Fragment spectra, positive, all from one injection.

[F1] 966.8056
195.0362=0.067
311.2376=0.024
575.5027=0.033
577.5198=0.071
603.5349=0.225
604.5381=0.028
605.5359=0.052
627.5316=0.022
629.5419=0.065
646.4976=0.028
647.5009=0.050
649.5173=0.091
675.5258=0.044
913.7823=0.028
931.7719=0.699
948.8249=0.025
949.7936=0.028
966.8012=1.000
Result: Best ion formula, uncertain: C61H106NO7+. The selected precursor is its M+2 isotope peak. Retention time: 9.5 min.

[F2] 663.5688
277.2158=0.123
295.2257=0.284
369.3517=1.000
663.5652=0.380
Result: Likely formula C45H74O3 ([M+H]+, ion C45H75O3+). Class: Steroids and steroid derivatives. Retention time: 9.6 min.
Possible structures for C45H74O3 [M+H]+ (probability): CCCCCc1oc(CCCCCCC(=O)OC2CCC3(C)C(=CCC4C3CCC3(C)C(C(C)CCCC(C)C)CCC43)C2)c(C)c1C: 0.14 | none of these: 0.86
Annotated peaks: 277.2158 C18H29O2+ | 369.3517 C27H45+

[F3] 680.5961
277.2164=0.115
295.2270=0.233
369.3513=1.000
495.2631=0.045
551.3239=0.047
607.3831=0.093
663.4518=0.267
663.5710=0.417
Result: [M+NH4]+ of C45H74O3; a weak lead is CCCc1oc(CCCCCCCCC(=O)OC2CCC3(C)C(=CCC4C3CCC3(C)C(C(C)CCCC(C)C)CCC43)C2)c(C)c1C or something close to it. Class: Steroids and steroid derivatives. Retention time: 9.6 min.
Possible structures for C45H74O3 [M+NH4]+ (probability): CCCCCc1oc(CCCCCCC(=O)OC2CCC3(C)C(=CCC4C3CCC3(C)C(C(C)CCCC(C)C)CCC43)C2)c(C)c1C: 0.14 | CCCc1oc(CCCCCCCCC(=O)OC2CCC3(C)C(=CCC4C3CCC3(C)C(C(C)CCCC(C)C)CCC43)C2)c(C)c1C: 0.10 | none of these: 0.76
Annotated peaks: 277.2164 C18H29O2+ | 295.2270 C18H31O3+ | 369.3513 C27H45+ | 663.5710 C45H75O3+

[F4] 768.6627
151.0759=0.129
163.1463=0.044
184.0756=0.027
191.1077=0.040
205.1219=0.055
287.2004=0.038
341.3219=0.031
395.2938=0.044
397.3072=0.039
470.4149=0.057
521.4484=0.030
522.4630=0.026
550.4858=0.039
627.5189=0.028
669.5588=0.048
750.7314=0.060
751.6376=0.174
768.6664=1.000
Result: Best ion formula, uncertain: C53H86NO2+. Retention time: 9.6 min.
Annotated peaks: 151.0759 C9H11O2+ | 184.0756 C12H10NO+ | 191.1077 C12H15O2+ | 205.1219 C13H17O2+ | 287.2004 C19H27O2+ | 341.3219 C25H41+ | 395.2938 C27H39O2+ | 470.4149 C32H54O2+• | 627.5189 C44H67O2+ | 669.5588 C47H73O2+ | 751.6376 C53H83O2+ | 768.6664 precursor

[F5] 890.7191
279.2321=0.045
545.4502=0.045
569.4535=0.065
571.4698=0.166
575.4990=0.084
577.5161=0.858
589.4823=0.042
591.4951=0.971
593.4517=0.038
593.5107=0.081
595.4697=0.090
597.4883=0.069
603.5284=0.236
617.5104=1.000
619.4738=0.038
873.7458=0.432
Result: The ion is C57H96NO6+. This scan alone may not settle the call. Retention time: 9.6 min.

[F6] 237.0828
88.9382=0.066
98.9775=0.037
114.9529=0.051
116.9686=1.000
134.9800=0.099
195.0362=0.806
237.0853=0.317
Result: Likely calcium adduct ion: CaC8H21O3S+. Retention time: 9.7 min.

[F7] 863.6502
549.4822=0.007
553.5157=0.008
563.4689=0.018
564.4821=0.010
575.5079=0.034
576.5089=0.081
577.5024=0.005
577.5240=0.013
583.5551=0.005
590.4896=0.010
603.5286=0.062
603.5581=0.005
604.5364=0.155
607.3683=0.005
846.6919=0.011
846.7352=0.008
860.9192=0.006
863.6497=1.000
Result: Best ion formula, uncertain: C53H92KO6+. Retention time: 9.9 min.
Annotated peaks: 549.4822 C37H66K+ | 553.5157 C37H70K+ | 563.4689 C35H63O5+ | 575.5079 C37H67O4+ | 576.5089 C39H69K+• | 577.5240 C37H69O4+ | 603.5286 C41H72K+ | 604.5364 C41H73K+• | 863.6497 precursor

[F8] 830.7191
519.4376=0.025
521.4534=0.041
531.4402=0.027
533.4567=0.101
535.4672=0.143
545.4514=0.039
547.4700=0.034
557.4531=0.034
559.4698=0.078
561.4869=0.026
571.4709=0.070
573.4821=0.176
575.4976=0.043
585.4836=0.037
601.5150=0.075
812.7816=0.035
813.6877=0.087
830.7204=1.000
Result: The ion is C52H96NO6+. This scan alone may not settle the call. Retention time: 9.9 min.

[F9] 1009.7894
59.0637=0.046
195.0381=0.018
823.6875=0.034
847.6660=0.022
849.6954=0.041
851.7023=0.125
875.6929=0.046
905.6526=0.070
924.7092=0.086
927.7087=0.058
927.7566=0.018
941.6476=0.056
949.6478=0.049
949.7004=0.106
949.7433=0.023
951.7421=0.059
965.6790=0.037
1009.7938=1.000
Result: Best ion formula, uncertain: C65H105N2O6+. Another ion of the same compound would help confirm this. Retention time: 10.0 min.
Annotated peaks: 823.6875 C53H91O6+ | 847.6660 C58H87O4+ | 851.7023 C57H91N2O3+ | 924.7092 C60H94NO6+ | 927.7087 C63H93NO4+• | 949.7433 C62H97N2O5+ | 951.7421 C63H99O6+ | 1009.7938 precursor

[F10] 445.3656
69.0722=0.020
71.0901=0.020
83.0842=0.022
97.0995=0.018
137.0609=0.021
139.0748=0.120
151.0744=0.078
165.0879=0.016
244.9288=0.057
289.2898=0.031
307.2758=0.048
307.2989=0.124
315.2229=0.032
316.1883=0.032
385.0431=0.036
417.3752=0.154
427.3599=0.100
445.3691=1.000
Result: Best ion formula, uncertain: C29H49O3+. Retention time: 10.2 min.
Possible structures for C29H48O3 [M+H]+ (probability): b-hydroxy-4b-methyl-5a-cholest-7-ene-4a-carboxylate, CC(C)CCCC(C)C1CCC2C3=CCC4C(C)(CCC(O)C4(C)C(=O)O)C3CCC21C: 0.16 | CCC(C(C)C)C(O)C(O)C(C)C1CCC2C3CC(=O)C45CC4CCC5(C)C3CCC12C: 0.06 | CC(C)=CCCC(C)CCCC(C)CCCC(C)(O)CCC1=C(C)C(=O)C(C)=C(C)C1=O: 0.05 | none of these: 0.73
Annotated peaks: 137.0609 C8H9O2+ | 139.0748 C8H11O2+ | 289.2898 C21H37+ | 307.2989 C21H39O+ | 417.3752 C28H49O2+ | 427.3599 C29H47O2+ | 445.3691 precursor

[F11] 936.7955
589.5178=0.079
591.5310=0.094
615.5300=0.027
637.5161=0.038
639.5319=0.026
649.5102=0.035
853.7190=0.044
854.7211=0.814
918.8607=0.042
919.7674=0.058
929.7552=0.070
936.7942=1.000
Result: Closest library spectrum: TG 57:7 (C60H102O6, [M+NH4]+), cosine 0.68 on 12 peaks; too weak to name it. No formula scored well. Retention time: 10.4 min.

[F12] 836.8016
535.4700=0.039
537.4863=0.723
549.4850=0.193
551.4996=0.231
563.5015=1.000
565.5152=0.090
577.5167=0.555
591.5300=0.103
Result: Best ion formula, uncertain: C53H106NO5+. Retention time: 10.5 min.

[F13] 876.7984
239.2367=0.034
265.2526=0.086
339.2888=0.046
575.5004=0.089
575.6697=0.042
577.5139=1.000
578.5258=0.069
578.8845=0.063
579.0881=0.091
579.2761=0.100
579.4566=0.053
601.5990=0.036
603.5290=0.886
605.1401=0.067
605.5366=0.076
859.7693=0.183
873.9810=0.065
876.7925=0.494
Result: The ion is C55H106NO6+. This scan alone may not settle the call. Retention time: 10.6 min.

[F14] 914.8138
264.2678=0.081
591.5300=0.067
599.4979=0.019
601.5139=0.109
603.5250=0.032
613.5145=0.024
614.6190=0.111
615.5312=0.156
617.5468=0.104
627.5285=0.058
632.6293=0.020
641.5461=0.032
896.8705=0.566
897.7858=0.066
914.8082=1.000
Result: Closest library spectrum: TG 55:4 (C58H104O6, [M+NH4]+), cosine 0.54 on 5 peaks; too weak to name it. No formula scored well. Retention time: 10.7 min.

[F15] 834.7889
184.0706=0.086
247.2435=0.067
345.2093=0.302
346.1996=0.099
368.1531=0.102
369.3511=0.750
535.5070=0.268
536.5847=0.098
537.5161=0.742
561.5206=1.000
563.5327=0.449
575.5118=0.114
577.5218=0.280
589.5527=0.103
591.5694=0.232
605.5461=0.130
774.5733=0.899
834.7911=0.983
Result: The ion is C53H104NO5+. Class: Glycerolipids. This scan alone may not settle the call. Retention time: 10.9 min.
Annotated peaks: 247.2435 C18H31+ | 369.3511 C27H45+ | 535.5070 C35H67O3+ | 577.5218 C37H69O4+ | 591.5694 C39H75O3+ | 834.7911 precursor

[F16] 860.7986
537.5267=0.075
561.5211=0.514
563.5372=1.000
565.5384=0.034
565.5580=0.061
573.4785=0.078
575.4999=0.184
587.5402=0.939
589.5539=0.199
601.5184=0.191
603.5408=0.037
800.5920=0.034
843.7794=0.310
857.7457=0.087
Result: Best ion formula, uncertain: C55H106NO5+. This scan alone may not settle the call. Retention time: 10.9 min.

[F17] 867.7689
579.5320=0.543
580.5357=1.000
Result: Best ion formula, uncertain: C55H104NaO5+. Another ion of the same compound would help confirm this. Retention time: 11.0 min.

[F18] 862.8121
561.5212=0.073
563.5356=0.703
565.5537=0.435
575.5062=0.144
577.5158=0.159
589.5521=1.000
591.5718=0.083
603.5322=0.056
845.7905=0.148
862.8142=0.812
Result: Best ion formula, uncertain: C55H106NO5+. The selected precursor is its M+2 isotope peak. Retention time: 11.1 min.

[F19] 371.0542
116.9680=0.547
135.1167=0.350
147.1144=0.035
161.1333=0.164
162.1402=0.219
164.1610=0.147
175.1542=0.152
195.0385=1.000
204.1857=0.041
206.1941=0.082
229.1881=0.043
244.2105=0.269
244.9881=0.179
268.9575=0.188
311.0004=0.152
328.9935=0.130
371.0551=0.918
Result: Reads as metal adduct ion. This scan alone may not settle the call. Retention time: 11.1 min.

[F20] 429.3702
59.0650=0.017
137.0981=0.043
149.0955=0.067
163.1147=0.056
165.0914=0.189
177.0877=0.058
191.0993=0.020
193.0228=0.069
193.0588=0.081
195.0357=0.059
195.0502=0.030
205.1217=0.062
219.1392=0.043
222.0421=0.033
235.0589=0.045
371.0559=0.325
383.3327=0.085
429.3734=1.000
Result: Best ion formula, uncertain: C29H49O2+. The call may need more than this one scan. Retention time: 11.2 min.

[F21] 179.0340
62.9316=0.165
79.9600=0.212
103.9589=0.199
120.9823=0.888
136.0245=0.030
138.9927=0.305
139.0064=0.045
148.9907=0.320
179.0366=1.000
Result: Likely iron adduct ion: FeC3H13N3O2+. Retention time: 11.3 min.

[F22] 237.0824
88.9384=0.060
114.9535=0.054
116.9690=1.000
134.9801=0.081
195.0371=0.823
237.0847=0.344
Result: Likely calcium adduct ion: CaC8H21O3S+. Retention time: 11.4 min.

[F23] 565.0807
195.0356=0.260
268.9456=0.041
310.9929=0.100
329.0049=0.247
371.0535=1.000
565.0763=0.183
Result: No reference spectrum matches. Ranked ion formulas (unconfirmed): C16H27N2O16P2+ 0.32. Retention time: 11.4 min.

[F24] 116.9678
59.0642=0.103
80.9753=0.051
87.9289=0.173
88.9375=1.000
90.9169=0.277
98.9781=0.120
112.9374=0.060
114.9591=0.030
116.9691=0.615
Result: Reads as inorganic or metal-containing ion. Retention time: 11.5 min.

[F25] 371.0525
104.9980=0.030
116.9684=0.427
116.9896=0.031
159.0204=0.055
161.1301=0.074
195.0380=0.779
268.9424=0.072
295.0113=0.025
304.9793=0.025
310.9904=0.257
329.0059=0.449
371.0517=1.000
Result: Reads as metal adduct ion. Retention time: 11.5 min.

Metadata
Method: positive ion mode
Run type: pooled QC
Study: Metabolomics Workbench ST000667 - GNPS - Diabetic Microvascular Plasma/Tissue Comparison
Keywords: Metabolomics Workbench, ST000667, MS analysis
